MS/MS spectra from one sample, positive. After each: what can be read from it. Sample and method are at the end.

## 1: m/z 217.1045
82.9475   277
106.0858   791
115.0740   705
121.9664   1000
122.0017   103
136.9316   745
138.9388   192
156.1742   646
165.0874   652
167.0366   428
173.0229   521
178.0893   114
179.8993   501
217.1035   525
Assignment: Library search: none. Formula: undetermined. Low-mass fragments fit 106.0858 C4H12NO2+. RT = 12.6 min

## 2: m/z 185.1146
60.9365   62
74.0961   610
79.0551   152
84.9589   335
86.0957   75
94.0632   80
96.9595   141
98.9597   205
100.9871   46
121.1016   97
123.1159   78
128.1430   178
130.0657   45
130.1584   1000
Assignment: Best ion formula, uncertain: C8H18NaO3+. This ion alone may not settle the call. Much of the strong signal is not assigned to this ion. RT = 12.7 min

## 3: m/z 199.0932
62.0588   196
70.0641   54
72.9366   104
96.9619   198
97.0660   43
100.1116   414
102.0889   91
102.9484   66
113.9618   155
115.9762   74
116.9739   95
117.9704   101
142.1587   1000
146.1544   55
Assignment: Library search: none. Formula: undetermined. Low-mass fragments fit 70.0641 C4H8N+. RT = 12.7 min

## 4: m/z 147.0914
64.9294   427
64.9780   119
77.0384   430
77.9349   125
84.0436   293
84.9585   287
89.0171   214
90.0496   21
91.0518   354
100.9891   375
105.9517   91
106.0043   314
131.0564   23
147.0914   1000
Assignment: C9H11N2+; most likely C9H10N2 as [M+H]+. No structure assigned. Much of the strong signal is not assigned to this ion. RT = 12.8 min

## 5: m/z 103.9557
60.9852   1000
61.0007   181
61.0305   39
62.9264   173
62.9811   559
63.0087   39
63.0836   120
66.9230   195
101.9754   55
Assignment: Reads as inorganic or metal-containing ion. This scan alone may not settle the call. Confidence 0.78. RT = 12.8 min

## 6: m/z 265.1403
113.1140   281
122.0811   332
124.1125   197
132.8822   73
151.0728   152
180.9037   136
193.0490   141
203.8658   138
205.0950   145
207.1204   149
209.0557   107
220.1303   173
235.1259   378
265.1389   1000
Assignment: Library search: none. Formula: undetermined. Low-mass fragments fit 122.0811 C4H12NO3+. RT = 12.9 min

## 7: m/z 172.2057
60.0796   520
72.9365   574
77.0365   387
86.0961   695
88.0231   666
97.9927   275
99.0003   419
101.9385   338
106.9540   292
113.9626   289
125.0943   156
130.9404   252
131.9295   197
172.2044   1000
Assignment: C11H26N+; most likely C11H25N as [M+H]+. No structure assigned. Much of the strong signal is not assigned to this ion. RT = 12.9 min

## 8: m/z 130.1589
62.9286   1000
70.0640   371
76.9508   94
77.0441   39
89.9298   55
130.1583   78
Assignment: Best ion formula, uncertain: C8H20N+. This scan alone may not settle the call. Much of the strong signal is not assigned to this ion. RT = 12.9 min

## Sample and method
Organism or sample type: Homo sapiens
Instrument: 6540 Q-TOF LC/MS
Study design: Human MAIT cells from healthy donors were stimulated for 16 h with cytokines (IL-12/IL-18), anti-CD3/CD28 antibodies or both, and compared with unstimulated cells. The study asks how TCR-dependent and TCR-independent stimulation change the intracellular metabolome.
This injection: time: 16 h; material: MAIT cells (CD161+ TCR Va7.2+), intracellular extract; treatment: anti-CD3/CD28 antibodies
Dataset: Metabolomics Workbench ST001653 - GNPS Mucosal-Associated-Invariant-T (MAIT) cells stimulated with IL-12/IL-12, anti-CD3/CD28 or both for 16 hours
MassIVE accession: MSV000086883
